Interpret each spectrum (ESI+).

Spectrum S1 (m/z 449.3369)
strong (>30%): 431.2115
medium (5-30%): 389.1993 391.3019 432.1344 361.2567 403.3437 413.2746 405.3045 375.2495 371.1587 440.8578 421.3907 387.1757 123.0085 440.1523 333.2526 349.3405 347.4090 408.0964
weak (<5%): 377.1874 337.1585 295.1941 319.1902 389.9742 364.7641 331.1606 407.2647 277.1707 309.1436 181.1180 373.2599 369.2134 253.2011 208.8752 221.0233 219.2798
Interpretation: Ion formula probably C26H45N2O4+. A better scan would help confirm this. Much of the strong signal is not assigned to this ion. Eluted at 24.3 min.

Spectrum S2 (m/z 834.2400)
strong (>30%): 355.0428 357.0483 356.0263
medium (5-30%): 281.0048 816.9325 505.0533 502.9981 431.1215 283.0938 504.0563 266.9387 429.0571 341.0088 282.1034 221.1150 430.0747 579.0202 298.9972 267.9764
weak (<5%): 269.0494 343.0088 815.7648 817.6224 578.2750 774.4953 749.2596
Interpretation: Likely siloxane background ion. A better scan would help confirm this. Eluted at 23.4 min.

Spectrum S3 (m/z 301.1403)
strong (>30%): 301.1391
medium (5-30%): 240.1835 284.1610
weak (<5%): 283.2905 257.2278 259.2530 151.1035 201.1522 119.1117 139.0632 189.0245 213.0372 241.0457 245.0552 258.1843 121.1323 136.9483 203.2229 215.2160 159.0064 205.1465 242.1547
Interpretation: Ion formula C16H22NaO4+; adduct and structure open. This ion alone may not settle the call. Eluted at 25.0 min.

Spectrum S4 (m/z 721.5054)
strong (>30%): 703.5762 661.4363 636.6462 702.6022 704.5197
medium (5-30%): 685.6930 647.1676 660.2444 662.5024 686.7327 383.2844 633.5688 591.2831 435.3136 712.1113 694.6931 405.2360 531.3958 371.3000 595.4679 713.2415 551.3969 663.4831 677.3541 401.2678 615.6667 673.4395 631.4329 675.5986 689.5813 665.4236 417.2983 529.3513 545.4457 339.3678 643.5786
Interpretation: Ion formula probably C38H74O10P+. A better scan would help confirm this. Eluted at 23.6 min.

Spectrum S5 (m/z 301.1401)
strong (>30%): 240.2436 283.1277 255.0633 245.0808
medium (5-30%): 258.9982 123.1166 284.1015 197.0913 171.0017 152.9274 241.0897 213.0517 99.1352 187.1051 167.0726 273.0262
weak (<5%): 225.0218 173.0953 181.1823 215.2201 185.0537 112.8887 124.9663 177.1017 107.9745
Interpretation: Ion formula probably C16H22NaO4+. This ion alone may not settle the call. Eluted at 24.0 min.

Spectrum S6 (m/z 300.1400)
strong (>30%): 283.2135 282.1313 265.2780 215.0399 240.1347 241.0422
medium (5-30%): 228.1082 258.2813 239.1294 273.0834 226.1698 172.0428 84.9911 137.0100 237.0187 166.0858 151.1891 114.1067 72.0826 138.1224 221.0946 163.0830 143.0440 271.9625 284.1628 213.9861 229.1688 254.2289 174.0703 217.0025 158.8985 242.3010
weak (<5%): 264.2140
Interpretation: Ion formula probably C10H18N7O4+. Eluted at 25.1 min.

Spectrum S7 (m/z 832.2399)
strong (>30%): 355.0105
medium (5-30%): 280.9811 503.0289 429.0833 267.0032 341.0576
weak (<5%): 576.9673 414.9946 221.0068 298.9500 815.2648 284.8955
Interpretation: Likely siloxane background ion. A better scan would help confirm this. Eluted at 23.4 min.

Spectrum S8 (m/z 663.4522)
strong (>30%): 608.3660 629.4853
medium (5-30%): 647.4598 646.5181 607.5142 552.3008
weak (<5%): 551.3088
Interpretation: Ion formula C42H64O4P+; adduct and structure open. A better scan would help confirm this. Much of the strong signal is not assigned to this ion. Eluted at 24.1 min.

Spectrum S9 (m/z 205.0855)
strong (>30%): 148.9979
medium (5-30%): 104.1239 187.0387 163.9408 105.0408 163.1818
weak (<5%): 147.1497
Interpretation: Ion formula probably C12H13O3+. A better scan would help confirm this. Much of the strong signal is not assigned to this ion. Eluted at 24.6 min.

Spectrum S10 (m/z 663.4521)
strong (>30%): 608.4020 [C38H57O4P+•]
medium (5-30%): 629.4933 607.6453 552.3126 646.5085 647.4879 551.3239
Interpretation: Likely Tris(2,4-di-tert-butylphenyl)phosphate, CC(C)(C)c1ccc(OP(=O)(Oc2ccc(C(C)(C)C)cc2C(C)(C)C)Oc2ccc(C(C)(C)C)cc2C(C)(C)C)c(C(C)(C)C)c1 (C42H63O4P, [M+H]+). Likely class: Organic phosphoric acids and derivatives. A better scan would help confirm this. Eluted at 25.2 min.
Possible structures for C42H63O4P [M+H]+ (probability): 0.77 Tris(2,4-di-tert-butylphenyl)phosphate, CC(C)(C)c1ccc(OP(=O)(Oc2ccc(C(C)(C)C)cc2C(C)(C)C)Oc2ccc(C(C)(C)C)cc2C(C)(C)C)c(C(C)(C)C)c1; 0.23 none of these

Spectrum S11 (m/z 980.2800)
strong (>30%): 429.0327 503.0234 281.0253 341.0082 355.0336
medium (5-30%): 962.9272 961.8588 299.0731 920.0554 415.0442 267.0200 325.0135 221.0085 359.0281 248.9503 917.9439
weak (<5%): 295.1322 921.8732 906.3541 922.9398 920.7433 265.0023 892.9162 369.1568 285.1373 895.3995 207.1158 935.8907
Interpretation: Likely siloxane background ion. A better scan would help confirm this. Eluted at 24.6 min.

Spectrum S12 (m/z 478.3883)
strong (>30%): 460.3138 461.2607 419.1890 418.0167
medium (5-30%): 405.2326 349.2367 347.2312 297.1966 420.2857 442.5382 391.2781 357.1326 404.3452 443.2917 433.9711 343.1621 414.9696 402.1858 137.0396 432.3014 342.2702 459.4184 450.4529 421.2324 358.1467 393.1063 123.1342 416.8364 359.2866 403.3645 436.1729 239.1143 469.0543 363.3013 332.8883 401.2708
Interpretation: Ion formula probably C29H52NO4+. Much of the strong signal is not assigned to this ion. Eluted at 24.8 min.

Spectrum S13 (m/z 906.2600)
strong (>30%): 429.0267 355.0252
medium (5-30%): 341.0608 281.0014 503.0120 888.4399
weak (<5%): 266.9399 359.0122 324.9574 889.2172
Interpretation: Likely siloxane background ion. A better scan would help confirm this. Eluted at 24.0 min.

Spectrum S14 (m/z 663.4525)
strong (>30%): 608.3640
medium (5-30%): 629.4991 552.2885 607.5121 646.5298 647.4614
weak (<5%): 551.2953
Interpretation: Ion formula C42H64O4P+; adduct and structure open. A better scan would help confirm this. Much of the strong signal is not assigned to this ion. Eluted at 23.6 min.

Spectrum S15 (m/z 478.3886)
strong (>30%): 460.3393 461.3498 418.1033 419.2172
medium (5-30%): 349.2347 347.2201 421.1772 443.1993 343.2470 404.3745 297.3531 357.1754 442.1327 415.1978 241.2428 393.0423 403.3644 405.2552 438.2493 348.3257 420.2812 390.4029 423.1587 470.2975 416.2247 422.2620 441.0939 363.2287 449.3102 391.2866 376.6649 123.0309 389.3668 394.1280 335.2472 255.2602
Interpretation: Ion formula probably C29H52NO4+. Much of the strong signal is not assigned to this ion. Eluted at 23.4 min.

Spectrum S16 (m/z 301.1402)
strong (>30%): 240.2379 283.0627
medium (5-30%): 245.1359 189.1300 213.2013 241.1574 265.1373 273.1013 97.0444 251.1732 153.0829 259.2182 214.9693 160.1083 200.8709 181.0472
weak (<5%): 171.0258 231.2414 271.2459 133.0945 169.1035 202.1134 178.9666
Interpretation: Ion formula C16H22NaO4+; adduct and structure open. This ion alone may not settle the call. Eluted at 23.6 min.

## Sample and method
Acquired on: LTQ Velos ETD
Method: LC-MS/MS lipidomics, positive mode
Run type: blank
Title: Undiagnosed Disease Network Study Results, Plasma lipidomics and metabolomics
